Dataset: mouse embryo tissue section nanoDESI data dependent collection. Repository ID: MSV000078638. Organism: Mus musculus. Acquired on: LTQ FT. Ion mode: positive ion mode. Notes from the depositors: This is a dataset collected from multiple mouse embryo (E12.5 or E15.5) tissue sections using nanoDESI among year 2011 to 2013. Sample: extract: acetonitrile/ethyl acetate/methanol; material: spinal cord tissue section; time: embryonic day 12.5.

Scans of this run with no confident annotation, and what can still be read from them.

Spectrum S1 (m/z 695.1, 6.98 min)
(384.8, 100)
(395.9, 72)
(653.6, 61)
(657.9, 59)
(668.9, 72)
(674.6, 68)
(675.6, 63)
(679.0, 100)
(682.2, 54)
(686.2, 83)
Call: Reads as inorganic or metal-containing ion.

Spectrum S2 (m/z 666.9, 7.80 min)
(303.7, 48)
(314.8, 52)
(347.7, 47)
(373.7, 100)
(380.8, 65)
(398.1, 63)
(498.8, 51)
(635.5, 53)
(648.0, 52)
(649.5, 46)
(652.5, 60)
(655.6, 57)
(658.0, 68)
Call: Reads as inorganic or metal-containing ion.
